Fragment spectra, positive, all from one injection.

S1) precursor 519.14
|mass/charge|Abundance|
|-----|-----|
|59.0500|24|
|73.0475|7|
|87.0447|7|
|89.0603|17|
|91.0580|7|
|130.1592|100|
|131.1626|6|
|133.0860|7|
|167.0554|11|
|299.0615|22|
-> Reads as siloxane background ion. This scan alone may not settle the call. It comes off at 3588 s.

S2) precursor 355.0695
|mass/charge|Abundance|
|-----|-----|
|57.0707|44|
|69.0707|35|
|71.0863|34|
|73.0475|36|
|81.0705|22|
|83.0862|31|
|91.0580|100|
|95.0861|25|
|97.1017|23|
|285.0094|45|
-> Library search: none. Formula: undetermined. Fragments with one fitting formula: 97.1017 C7H13+, 95.0861 C7H11+, 83.0862 C6H11+, 81.0705 C6H9+, 71.0863 C5H11+, 69.0707 C5H9+, 57.0707 C4H9+. It comes off at 3588 s.

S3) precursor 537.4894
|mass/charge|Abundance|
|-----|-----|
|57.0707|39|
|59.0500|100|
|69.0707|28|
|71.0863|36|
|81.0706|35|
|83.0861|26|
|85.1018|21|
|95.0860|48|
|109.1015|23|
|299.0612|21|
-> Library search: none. Formula: undetermined. Fragments with one fitting formula: 109.1015 C8H13+, 95.0860 C7H11+, 83.0861 C6H11+, 81.0706 C6H9+, 71.0863 C5H11+, 69.0707 C5H9+, 59.0500 C3H7O+, 57.0707 C4H9+. It comes off at 3590 s.

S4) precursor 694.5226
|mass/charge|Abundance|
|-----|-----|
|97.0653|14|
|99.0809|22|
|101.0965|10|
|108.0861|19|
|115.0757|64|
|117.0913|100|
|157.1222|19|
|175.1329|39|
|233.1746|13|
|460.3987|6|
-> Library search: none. Formula: undetermined. Fragments with one fitting formula: 117.0913 C6H13O2+, 115.0757 C6H11O2+, 101.0965 C6H13O+, 99.0809 C6H11O+, 97.0653 C6H9O+. It comes off at 3590 s.

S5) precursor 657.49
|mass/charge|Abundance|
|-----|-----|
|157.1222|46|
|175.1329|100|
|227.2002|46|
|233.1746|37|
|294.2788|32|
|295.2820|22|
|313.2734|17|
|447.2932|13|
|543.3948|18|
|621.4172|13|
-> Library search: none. Formula: undetermined. It comes off at 3593 s.

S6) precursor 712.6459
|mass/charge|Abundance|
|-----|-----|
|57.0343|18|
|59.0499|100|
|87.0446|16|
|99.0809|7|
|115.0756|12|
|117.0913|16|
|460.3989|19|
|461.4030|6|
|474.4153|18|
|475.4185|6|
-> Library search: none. Formula: undetermined. Fragments with one fitting formula: 117.0913 C6H13O2+, 115.0756 C6H11O2+, 99.0809 C6H11O+, 87.0446 C4H7O2+, 59.0499 C3H7O+, 57.0343 C3H5O+. It comes off at 3593 s.

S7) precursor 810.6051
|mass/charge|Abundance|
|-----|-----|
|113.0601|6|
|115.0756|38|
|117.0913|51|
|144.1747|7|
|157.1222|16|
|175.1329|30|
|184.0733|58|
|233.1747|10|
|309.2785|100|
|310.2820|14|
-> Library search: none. Formula: undetermined. Fragments with one fitting formula: 144.1747 C9H22N+, 117.0913 C6H13O2+, 115.0756 C6H11O2+, 113.0601 C6H9O2+. It comes off at 3594 s.

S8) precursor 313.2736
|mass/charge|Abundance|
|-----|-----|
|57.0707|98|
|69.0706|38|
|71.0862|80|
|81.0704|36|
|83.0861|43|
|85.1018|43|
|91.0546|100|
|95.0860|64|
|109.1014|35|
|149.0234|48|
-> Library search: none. Formula: undetermined. Fragments with one fitting formula: 95.0860 C7H11+, 91.0546 C7H7+, 85.1018 C6H13+, 83.0861 C6H11+, 81.0704 C6H9+, 71.0862 C5H11+, 69.0706 C5H9+, 57.0707 C4H9+. It comes off at 3594 s.

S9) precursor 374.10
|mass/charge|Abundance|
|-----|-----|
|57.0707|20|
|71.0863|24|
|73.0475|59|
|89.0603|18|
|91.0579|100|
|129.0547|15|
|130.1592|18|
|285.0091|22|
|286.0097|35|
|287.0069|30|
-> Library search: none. Formula: undetermined. Fragments with one fitting formula: 130.1592 C8H20N+, 89.0603 C4H9O2+, 71.0863 C5H11+, 57.0707 C4H9+. It comes off at 3595 s.

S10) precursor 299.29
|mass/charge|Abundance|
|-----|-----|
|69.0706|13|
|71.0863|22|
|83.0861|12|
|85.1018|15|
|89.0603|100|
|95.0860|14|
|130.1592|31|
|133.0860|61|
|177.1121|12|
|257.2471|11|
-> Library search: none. Formula: undetermined. Fragments with one fitting formula: 95.0860 C7H11+, 89.0603 C4H9O2+, 85.1018 C6H13+, 83.0861 C6H11+, 71.0863 C5H11+, 69.0706 C5H9+. It comes off at 3596 s.

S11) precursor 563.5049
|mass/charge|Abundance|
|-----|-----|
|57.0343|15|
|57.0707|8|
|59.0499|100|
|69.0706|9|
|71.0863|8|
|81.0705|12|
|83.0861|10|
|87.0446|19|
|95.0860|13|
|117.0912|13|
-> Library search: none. Formula: undetermined. Fragments with one fitting formula: 117.0912 C6H13O2+, 95.0860 C7H11+, 87.0446 C4H7O2+, 83.0861 C6H11+, 81.0705 C6H9+, 69.0706 C5H9+, 59.0499 C3H7O+, 57.0343 C3H5O+. It comes off at 3596 s.

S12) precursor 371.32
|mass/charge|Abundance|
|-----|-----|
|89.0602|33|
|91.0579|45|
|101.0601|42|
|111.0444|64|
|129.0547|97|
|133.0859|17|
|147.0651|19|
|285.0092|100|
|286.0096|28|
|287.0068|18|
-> Reads as siloxane background ion. It comes off at 3596 s.

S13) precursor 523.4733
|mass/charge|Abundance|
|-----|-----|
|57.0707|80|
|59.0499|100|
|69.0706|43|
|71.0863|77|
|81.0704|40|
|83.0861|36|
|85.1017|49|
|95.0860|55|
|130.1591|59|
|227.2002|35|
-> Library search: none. Formula: undetermined. Fragments with one fitting formula: 130.1591 C8H20N+, 95.0860 C7H11+, 85.1017 C6H13+, 81.0704 C6H9+, 71.0863 C5H11+, 69.0706 C5H9+, 59.0499 C3H7O+, 57.0707 C4H9+. It comes off at 3596 s.

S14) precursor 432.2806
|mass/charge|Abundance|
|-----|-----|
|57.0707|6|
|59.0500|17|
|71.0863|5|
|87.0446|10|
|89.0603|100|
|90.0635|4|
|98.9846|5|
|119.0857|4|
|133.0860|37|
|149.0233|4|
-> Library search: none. Formula: undetermined. Fragments with one fitting formula: 89.0603 C4H9O2+, 87.0446 C4H7O2+, 71.0863 C5H11+, 59.0500 C3H7O+, 57.0707 C4H9+. It comes off at 3597 s.

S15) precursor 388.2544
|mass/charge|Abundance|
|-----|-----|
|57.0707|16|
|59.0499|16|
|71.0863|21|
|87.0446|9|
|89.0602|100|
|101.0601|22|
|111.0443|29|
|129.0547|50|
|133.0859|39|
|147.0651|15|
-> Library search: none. Formula: undetermined. Fragments with one fitting formula: 111.0443 C6H7O2+, 101.0601 C5H9O2+, 89.0602 C4H9O2+, 87.0446 C4H7O2+, 71.0863 C5H11+, 59.0499 C3H7O+, 57.0707 C4H9+. It comes off at 3597 s.

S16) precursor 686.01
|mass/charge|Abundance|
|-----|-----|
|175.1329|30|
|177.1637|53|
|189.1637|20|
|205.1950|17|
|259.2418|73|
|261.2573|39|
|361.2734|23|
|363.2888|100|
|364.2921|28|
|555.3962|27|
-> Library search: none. Formula: undetermined. It comes off at 3598 s.

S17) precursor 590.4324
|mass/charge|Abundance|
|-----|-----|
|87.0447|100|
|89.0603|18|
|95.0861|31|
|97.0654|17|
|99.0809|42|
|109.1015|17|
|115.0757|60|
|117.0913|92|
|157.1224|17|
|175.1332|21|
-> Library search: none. Formula: undetermined. Fragments with one fitting formula: 117.0913 C6H13O2+, 115.0757 C6H11O2+, 109.1015 C8H13+, 99.0809 C6H11O+, 97.0654 C6H9O+, 95.0861 C7H11+, 89.0603 C4H9O2+, 87.0447 C4H7O2+. It comes off at 3605 s.

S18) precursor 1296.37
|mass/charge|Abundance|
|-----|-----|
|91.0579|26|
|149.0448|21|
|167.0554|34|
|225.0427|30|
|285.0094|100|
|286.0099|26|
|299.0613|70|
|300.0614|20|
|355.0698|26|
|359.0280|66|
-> Reads as siloxane background ion. It comes off at 3607 s.

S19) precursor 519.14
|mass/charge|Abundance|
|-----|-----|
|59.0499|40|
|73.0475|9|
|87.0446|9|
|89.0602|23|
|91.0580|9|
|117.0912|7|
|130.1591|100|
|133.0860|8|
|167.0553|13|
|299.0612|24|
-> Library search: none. Formula: undetermined. Fragments with one fitting formula: 130.1591 C8H20N+, 89.0602 C4H9O2+, 87.0446 C4H7O2+, 59.0499 C3H7O+. It comes off at 3607 s.

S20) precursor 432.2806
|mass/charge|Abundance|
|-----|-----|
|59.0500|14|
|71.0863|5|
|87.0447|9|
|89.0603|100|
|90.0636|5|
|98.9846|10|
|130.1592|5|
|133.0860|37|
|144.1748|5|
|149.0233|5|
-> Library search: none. Formula: undetermined. Fragments with one fitting formula: 89.0603 C4H9O2+, 87.0447 C4H7O2+, 59.0500 C3H7O+. It comes off at 3609 s.

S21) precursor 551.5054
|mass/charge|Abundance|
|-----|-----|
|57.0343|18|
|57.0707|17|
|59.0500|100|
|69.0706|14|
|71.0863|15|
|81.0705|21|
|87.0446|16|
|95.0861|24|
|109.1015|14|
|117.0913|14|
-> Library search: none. Formula: undetermined. Fragments with one fitting formula: 109.1015 C8H13+, 95.0861 C7H11+, 87.0446 C4H7O2+, 81.0705 C6H9+, 71.0863 C5H11+, 59.0500 C3H7O+, 57.0707 C4H9+, 57.0343 C3H5O+. It comes off at 3610 s.

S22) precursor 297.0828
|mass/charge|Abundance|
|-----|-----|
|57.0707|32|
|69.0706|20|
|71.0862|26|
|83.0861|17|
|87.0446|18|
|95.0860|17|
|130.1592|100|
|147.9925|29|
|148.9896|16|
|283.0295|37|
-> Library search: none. Formula: undetermined. Fragments with one fitting formula: 95.0860 C7H11+, 87.0446 C4H7O2+, 83.0861 C6H11+, 71.0862 C5H11+, 69.0706 C5H9+, 57.0707 C4H9+. It comes off at 3611 s.

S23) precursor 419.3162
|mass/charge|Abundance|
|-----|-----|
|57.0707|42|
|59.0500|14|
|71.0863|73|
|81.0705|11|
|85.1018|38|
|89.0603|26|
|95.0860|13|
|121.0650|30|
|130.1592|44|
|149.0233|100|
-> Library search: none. Formula: undetermined. Fragments with one fitting formula: 130.1592 C8H20N+, 121.0650 C8H9O+, 95.0860 C7H11+, 89.0603 C4H9O2+, 85.1018 C6H13+, 71.0863 C5H11+, 59.0500 C3H7O+, 57.0707 C4H9+. It comes off at 3611 s.

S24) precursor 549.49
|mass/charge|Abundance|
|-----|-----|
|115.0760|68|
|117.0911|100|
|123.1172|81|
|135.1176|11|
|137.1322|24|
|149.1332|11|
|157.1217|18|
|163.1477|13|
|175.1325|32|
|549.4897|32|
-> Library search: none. Formula: undetermined. Fragments with one fitting formula: 149.1332 C11H17+, 135.1176 C10H15+, 123.1172 C9H15+, 115.0760 C6H11O2+. It comes off at 3612 s.

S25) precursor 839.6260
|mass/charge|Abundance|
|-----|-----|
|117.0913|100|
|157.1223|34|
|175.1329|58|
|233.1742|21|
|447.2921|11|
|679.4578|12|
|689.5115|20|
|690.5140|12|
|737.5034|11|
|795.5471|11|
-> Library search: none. Formula: undetermined. Fragments with one fitting formula: 117.0913 C6H13O2+. It comes off at 3612 s.

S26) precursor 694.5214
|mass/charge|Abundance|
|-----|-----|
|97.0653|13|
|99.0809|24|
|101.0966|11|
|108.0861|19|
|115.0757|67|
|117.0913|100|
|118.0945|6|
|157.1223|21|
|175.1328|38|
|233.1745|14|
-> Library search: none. Formula: undetermined. Fragments with one fitting formula: 117.0913 C6H13O2+, 115.0757 C6H11O2+, 101.0966 C6H13O+, 99.0809 C6H11O+, 97.0653 C6H9O+. It comes off at 3613 s.

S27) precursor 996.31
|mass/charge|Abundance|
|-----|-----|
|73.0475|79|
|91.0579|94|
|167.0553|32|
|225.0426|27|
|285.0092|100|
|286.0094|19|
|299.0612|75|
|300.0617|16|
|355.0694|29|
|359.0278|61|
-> Reads as siloxane background ion. It comes off at 3615 s.

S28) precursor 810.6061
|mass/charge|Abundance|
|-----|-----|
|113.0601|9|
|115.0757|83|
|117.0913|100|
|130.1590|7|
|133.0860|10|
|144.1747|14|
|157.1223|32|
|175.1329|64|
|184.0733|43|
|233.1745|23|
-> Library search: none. Formula: undetermined. Fragments with one fitting formula: 144.1747 C9H22N+, 130.1590 C8H20N+, 117.0913 C6H13O2+, 115.0757 C6H11O2+, 113.0601 C6H9O2+. It comes off at 3617 s.

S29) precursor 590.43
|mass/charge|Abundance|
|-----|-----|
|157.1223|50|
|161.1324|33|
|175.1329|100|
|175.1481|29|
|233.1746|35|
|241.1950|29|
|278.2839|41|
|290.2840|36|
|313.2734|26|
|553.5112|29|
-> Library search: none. Formula: undetermined. It comes off at 3617 s.

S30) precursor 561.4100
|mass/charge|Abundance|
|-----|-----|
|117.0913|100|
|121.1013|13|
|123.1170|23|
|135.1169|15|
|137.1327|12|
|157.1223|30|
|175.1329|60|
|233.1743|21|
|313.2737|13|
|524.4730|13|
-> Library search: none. Formula: undetermined. Fragments with one fitting formula: 137.1327 C10H17+, 135.1169 C10H15+, 123.1170 C9H15+, 121.1013 C9H13+, 117.0913 C6H13O2+. It comes off at 3617 s.

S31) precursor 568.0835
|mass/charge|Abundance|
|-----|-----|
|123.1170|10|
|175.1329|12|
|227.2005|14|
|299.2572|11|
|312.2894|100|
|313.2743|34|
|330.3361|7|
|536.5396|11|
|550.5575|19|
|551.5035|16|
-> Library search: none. Formula: undetermined. Fragments with one fitting formula: 123.1170 C9H15+. It comes off at 3618 s.

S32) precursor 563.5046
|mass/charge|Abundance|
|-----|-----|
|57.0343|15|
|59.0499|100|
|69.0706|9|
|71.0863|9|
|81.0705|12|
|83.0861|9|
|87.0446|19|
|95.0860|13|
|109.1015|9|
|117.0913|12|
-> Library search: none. Formula: undetermined. Fragments with one fitting formula: 117.0913 C6H13O2+, 95.0860 C7H11+, 87.0446 C4H7O2+, 83.0861 C6H11+, 81.0705 C6H9+, 69.0706 C5H9+, 59.0499 C3H7O+, 57.0343 C3H5O+. It comes off at 3618 s.

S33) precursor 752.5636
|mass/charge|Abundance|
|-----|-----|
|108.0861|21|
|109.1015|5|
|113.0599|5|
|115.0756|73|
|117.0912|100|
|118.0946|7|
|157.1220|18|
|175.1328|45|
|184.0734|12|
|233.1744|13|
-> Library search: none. Formula: undetermined. Fragments with one fitting formula: 117.0912 C6H13O2+, 115.0756 C6H11O2+, 109.1015 C8H13+. It comes off at 3618 s.

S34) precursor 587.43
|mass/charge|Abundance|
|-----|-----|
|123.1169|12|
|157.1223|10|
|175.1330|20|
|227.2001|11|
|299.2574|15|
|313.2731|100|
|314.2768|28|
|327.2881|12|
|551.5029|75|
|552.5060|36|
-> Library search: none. Formula: undetermined. Fragments with one fitting formula: 123.1169 C9H15+. It comes off at 3619 s.

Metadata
Source: Theonella swinhoei
Mass spectrometer: Q Exactive
Preparation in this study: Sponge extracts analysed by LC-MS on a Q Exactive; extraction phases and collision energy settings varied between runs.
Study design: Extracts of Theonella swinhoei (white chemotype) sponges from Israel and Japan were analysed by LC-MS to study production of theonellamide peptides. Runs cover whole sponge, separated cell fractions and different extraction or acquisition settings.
Dataset: Theonella swinhoei (white chemotype)
Accession: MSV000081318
